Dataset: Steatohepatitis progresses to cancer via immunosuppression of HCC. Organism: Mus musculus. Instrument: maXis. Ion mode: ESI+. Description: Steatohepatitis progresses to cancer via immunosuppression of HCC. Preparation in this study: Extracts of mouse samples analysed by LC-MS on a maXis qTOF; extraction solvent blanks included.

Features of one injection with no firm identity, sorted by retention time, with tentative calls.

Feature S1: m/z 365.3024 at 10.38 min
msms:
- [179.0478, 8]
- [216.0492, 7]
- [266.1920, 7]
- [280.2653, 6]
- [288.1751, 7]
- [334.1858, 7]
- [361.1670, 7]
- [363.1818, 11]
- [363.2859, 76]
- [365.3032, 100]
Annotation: Tentative composition C21H42NaO3+. A better scan would help confirm this.

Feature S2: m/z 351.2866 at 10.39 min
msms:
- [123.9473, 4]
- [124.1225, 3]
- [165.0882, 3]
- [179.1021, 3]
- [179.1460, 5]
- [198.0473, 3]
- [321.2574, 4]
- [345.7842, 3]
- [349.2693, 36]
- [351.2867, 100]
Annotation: The ion is C20H40NaO3+. This ion alone may not settle the call.

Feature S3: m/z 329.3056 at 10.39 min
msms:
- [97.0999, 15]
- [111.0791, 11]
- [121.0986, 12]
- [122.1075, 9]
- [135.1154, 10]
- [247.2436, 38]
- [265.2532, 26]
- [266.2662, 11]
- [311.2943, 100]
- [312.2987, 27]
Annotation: The ion is C20H41O3+. A better scan would help confirm this.
Assigned peaks: 265.2532 C18H33O+ (loss of C2H8O2) | 311.2943 C20H39O2+ (loss of H2O)

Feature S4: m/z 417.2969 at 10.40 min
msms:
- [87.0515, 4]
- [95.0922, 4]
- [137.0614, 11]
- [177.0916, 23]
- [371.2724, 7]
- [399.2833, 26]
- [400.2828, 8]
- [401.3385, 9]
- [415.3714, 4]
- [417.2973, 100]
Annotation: No annotation.

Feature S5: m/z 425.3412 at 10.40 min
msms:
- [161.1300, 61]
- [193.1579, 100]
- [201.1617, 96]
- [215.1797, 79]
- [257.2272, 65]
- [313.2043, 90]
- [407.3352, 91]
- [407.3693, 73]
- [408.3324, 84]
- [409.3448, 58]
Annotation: The ion is C29H45O2+. Much of the strong signal is not assigned to this ion.

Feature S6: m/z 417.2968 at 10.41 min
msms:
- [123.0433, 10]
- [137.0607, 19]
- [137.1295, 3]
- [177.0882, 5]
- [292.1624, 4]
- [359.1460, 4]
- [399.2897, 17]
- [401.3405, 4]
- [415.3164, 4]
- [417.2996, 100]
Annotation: No confident match or formula.

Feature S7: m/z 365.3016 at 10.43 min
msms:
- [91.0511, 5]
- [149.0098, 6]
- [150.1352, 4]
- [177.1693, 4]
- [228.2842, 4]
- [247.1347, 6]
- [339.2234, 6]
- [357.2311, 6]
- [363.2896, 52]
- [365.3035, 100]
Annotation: Tentative composition C21H42NaO3+. A better scan would help confirm this.

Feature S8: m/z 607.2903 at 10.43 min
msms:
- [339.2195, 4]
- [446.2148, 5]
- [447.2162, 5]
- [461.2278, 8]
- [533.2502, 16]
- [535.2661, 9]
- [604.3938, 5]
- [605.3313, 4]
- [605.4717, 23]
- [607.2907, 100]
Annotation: Tentative composition C36H39N4O5+. A better scan would help confirm this.

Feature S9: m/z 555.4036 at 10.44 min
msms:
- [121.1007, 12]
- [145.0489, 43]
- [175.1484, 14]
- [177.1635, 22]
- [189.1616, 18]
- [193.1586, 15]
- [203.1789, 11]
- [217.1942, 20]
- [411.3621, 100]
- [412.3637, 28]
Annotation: Tentative composition C35H55O5+.
Assigned peaks: 121.1007 C9H13+ | 145.0489 C6H9O4+ | 175.1484 C13H19+ | 177.1635 C13H21+ | 193.1586 C13H21O+ | 203.1789 C15H23+ | 217.1942 C16H25+ | 411.3621 C29H47O+ (loss of C6H8O4)

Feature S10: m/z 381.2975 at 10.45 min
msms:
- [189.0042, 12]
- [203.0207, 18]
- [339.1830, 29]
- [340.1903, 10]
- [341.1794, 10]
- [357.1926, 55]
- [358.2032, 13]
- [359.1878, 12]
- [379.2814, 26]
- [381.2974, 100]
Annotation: Tentative composition C21H42NaO4+. A better scan would help confirm this. Much of the strong signal is not assigned to this ion.

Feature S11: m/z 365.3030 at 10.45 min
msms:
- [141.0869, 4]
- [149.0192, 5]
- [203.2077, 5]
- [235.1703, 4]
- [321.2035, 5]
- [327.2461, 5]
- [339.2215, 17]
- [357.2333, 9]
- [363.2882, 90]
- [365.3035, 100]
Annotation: The ion is C21H42NaO3+. This ion alone may not settle the call.

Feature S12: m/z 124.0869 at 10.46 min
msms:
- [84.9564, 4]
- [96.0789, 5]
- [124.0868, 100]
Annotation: The ion is C6H10N3+. A better scan would help confirm this.

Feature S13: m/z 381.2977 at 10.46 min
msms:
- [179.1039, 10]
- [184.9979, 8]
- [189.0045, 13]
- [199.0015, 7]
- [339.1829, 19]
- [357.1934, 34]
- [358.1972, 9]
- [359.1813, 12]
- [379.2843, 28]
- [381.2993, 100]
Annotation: Tentative composition C21H42NaO4+. A better scan would help confirm this.

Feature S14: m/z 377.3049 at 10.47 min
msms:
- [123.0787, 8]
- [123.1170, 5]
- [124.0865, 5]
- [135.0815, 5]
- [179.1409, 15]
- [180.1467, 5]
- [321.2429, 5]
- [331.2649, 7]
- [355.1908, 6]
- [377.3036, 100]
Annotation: Tentative composition C24H41O3+. A better scan would help confirm this.

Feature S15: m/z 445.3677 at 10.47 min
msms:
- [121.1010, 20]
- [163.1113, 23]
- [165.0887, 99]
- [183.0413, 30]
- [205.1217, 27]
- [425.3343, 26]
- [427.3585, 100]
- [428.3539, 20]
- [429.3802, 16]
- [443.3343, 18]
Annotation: Tentative composition C29H49O3+. Much of the strong signal is not assigned to this ion.
